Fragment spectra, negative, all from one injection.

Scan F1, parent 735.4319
59.0124(5), 71.0124(4), 89.0230(3), 101.0231(4), 113.0232(2), 161.0442(2), 167.1067(3), 179.1431(4), 195.1382(17) (C12H19O2-), 205.1225(9) (C13H17O2-), 223.1333(100) (C13H19O3-), 224.1367(6), 235.0816(4), 253.0923(17) (C9H17O8-), 275.2014(6) (C18H27O2-), 293.2119(85) (C18H29O3-), 294.2152(8), 459.2231(9) (C22H35O10-)
Result: Best ion formula, uncertain: C40H63O12-. Collision energy 27.5.

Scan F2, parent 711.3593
59.0125(4), 71.0125(3), 89.0232(2), 101.0231(2), 167.1068(2), 179.1431(3), 195.1384(9) (C12H19O2-), 205.1228(8) (C13H17O2-), 223.1334(100) (C13H19O3-), 224.1368(5), 235.0819(3), 253.0929(5) (C9H17O8-), 441.2125(2), 459.2233(16) (C22H35O10-), 647.3441(2), 665.3515(2)
Result: Best ion formula, uncertain: C36H55O14-. Collision energy 27.5.

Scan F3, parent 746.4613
78.9578(12), 168.0423(4) (C4H11NO4P-), 209.1176(27) (C12H17O3-), 227.1280(9) (C12H19O4-), 279.2328(100) (C18H31O2-), 280.2359(10), 484.2308(3), 714.4366(5) (C37H65NO10P-), 746.4609(26) (C38H69NO11P- precursor)
Result: Tentatively the lipid PC 30:3;O3 (C38H70NO11P, [M-H]-). Collision energy 27.5.

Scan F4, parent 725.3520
59.0125(14), 96.9588(8), 125.0239(7) (C6H5O3-), 163.1117(7), 171.1014(7), 182.9044(7), 197.1158(7), 209.1176(100) (C12H17O3-), 211.1334(98) (C12H19O3-), 227.1279(16), 235.0813(10), 427.8027(7), 447.2223(12), 456.4021(7), 501.6776(7), 609.5565(7), 725.3572(38) (C34H58ClO14- precursor)
Result: Best ion formula, uncertain: C34H58ClO14-. Collision energy 27.5.

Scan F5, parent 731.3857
59.0125(13), 61.9870(37), 71.0125(7), 75.0074(5), 88.9868(13), 89.0232(6), 96.9589(3), 101.0232(6), 113.0232(5), 167.1069(3), 171.1018(34) (C9H15O3-), 179.1436(4), 183.1378(5), 185.1174(65) (C10H17O3-), 186.1211(3), 193.1233(3), 195.1384(12) (C12H19O2-), 197.1174(6) (C11H17O3-), 201.1123(7) (C10H17O4-), 205.1226(10) (C13H17O2-), 209.1173(7), 211.1333(94) (C12H19O3-), 212.1368(5), 223.1333(100) (C13H19O3-), 224.1359(7), 235.0822(7) (C9H15O7-), 253.0924(18) (C9H17O8-), 311.2223(3), 341.2321(15), 421.2064(3), 441.2115(3), 447.2252(10), 459.2250(11), 627.3365(5), 635.3417(3), 653.3523(6)
Result: Best ion formula, uncertain: C36H59O15-. Collision energy 27.5.

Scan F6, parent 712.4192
78.9577(17), 83.0488(3), 168.0422(4) (C4H11NO4P-), 197.1171(2), 209.1177(26) (C12H17O3-), 224.0686(2), 227.1279(6) (C12H19O4-), 277.2171(100) (C18H29O2-), 278.2205(8), 452.2045(4), 712.4191(28) (C37H63NO10P- precursor)
Result: Best ion formula, uncertain: C37H63NO10P-. Collision energy 27.5.

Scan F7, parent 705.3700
59.0125(8), 61.9870(13), 71.0125(7), 73.0281(2), 81.0334(2), 83.0488(6), 89.0231(3), 101.0232(7), 113.0231(4), 161.0444(2), 163.1118(4), 165.1275(12) (C11H17O-), 183.1383(100) (C11H19O2-), 184.1415(5), 209.1177(93) (C12H17O3-), 210.1216(6), 211.1334(2), 227.1282(16) (C12H19O4-), 235.0821(3), 253.0930(8) (C9H17O8-), 463.2181(4) (C21H35O11-), 673.3433(93) (C33H53O14-), 674.3475(14), 705.3733(5) (C34H57O15- precursor)
Result: Best ion formula, uncertain: C34H57O15-. Collision energy 27.5.

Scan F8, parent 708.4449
59.0125(3), 78.9577(45), 83.0490(8), 96.9681(2), 125.0963(5) (C8H13O-), 127.1115(9), 152.9949(34) (C3H6O5P-), 155.1069(3), 163.1119(6) (C11H15O-), 165.1282(4) (C11H17O-), 168.0423(6) (C4H11NO4P-), 171.0060(4) (C3H8O6P-), 171.1020(5) (C9H15O3-), 199.0970(3), 201.1125(80) (C10H17O4-), 202.1166(2), 209.1176(100) (C12H17O3-), 210.1217(5), 211.1333(19) (C12H19O3-), 212.1363(8), 224.0694(4) (C7H15NO5P-), 225.1133(3), 227.0318(2), 227.1283(19) (C12H19O4-), 245.1384(5), 253.2170(7) (C16H29O2-), 255.2325(70) (C16H31O2-), 256.2371(4), 277.2169(14) (C18H29O2-), 278.2203(10), 455.1663(3), 473.1794(21), 480.3102(2), 690.4378(13), 691.3886(4), 708.4489(59) (C35H67NO11P- precursor)
Result: Tentatively the lipid PE 30:1;O3 (C35H68NO11P, [M-H]-). Collision energy 27.5.

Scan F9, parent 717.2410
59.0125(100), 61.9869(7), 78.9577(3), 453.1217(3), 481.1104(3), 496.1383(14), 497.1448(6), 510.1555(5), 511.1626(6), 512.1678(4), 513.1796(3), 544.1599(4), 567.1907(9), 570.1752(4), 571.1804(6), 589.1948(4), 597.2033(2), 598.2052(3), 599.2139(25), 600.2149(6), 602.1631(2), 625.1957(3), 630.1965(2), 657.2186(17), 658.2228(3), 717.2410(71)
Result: Candidate ion formulas, none certain: C36H37N4O12- (score 0.15, explains 85%). Collision energy 27.5.

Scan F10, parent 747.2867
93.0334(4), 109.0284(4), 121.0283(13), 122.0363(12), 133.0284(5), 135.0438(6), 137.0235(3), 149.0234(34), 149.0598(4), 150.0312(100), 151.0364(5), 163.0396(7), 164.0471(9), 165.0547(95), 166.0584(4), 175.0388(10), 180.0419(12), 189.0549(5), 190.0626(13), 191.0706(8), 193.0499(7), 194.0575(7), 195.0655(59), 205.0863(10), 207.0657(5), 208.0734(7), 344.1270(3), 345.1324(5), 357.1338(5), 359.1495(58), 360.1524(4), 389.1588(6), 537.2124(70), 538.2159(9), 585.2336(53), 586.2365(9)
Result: Neutral losses: C6H10O5 to 585.2336. Small ions: 150.0312 C6H4N3O2-, 122.0363 C5H4N3O-. Collision energy 27.5.

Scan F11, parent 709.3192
59.0125(9), 71.0125(11), 78.9577(8), 83.0490(3), 89.0232(4), 96.9591(2), 97.0285(3), 101.0233(6), 109.0649(9) (C7H9O-), 113.0231(4), 152.9951(4), 163.1119(4) (C11H15O-), 171.1014(3), 183.1387(12) (C11H19O2-), 185.1174(2), 207.1021(29) (C12H15O3-), 209.1180(7) (C12H17O3-), 211.1332(100) (C12H19O3-), 212.1370(6), 223.1342(3), 225.1129(16) (C12H17O4-), 227.1283(3), 235.0818(5) (C9H15O7-), 253.0927(9) (C9H17O8-), 373.2376(3), 391.2489(2), 401.2332(5), 419.2448(3), 443.1894(2), 447.2243(4), 461.2030(5) (C21H33O11-), 637.3234(5) (C33H49O12-), 655.3344(11) (C33H51O13-), 656.3395(2)
Result: Tentatively the lipid MGDG 24:4;O4 (C33H54O14, [M+Cl]-). Collision energy 27.5.

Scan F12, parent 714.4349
78.9577(15), 83.0489(2), 168.0423(5) (C4H11NO4P-), 209.1176(21) (C12H17O3-), 224.0685(2), 227.1286(5) (C12H19O4-), 279.2327(100) (C18H31O2-), 280.2364(9), 452.2050(4), 714.4350(27) (C37H65NO10P- precursor)
Result: Best ion formula, uncertain: C37H65NO10P-. Collision energy 27.5.

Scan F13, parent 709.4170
59.0124(4), 71.0125(3), 89.0232(2), 101.0232(3), 169.1225(6) (C10H17O2-), 195.1384(3), 197.1177(100) (C11H17O3-), 198.1209(4), 223.1336(3), 235.0820(3), 253.0926(11) (C9H17O8-), 275.2013(5) (C18H27O2-), 293.2122(44) (C18H29O3-), 294.2152(4), 433.2078(5) (C20H33O10-)
Result: Best ion formula, uncertain: C38H61O12-. Collision energy 27.5.

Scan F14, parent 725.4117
59.0125(12), 69.0333(2), 71.0126(4), 89.0233(3), 101.0232(4), 111.0803(4), 161.0448(2), 167.1071(2), 169.1225(7) (C10H17O2-), 179.1432(3), 195.1385(7) (C12H19O2-), 197.1177(100) (C11H17O3-), 198.1209(5), 205.1228(7) (C13H17O2-), 211.1335(4), 223.1335(71) (C13H19O3-), 224.1367(5), 235.0822(5) (C9H15O7-), 253.0927(13) (C9H17O8-), 291.1965(12) (C18H27O3-), 309.2071(30) (C18H29O4-), 310.2107(3), 433.2072(3), 459.2234(9) (C22H35O10-)
Result: Best ion formula, uncertain: C38H61O13-. Collision energy 27.5.

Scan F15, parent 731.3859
59.0125(18), 61.9871(5), 69.0331(3), 71.0125(4), 78.9577(2), 89.0231(2), 101.0235(2), 167.1065(2), 169.1223(6), 171.1016(2), 179.1431(2), 195.1379(6), 197.1175(100) (C11H17O3-), 198.1201(5), 205.1227(6) (C13H17O2-), 209.1175(7) (C12H17O3-), 211.1331(10) (C12H19O3-), 223.1333(64) (C13H19O3-), 224.1369(4), 235.0820(5) (C9H15O7-), 253.0928(8) (C9H17O8-), 433.2071(10) (C20H33O10-), 441.2126(2), 459.2227(8) (C22H35O10-), 621.3273(4), 639.3380(5) (C33H51O12-)
Result: Best ion formula, uncertain: C36H59O15-. Collision energy 27.5.

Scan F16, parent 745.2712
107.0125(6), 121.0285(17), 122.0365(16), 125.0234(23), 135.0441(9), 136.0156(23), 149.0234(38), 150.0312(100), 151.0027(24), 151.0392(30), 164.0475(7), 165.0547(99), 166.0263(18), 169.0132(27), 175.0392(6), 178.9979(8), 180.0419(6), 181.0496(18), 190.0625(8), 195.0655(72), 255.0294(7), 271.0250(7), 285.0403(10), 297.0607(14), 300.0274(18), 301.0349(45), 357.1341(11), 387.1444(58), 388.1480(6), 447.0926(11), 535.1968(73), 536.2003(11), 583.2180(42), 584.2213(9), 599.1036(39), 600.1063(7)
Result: Neutral losses: C6H10O5 to 583.2180. Small ions: 166.0263 C6H4N3O3-, 150.0312 C6H4N3O2-, 122.0365 C5H4N3O-. Collision energy 27.5.

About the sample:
Study organism: Cheniella glauca
Mass spectrometer: Q Exactive
Dataset: Reference metabolome of Cheniella glauca, several tissues, redundant spectra removed
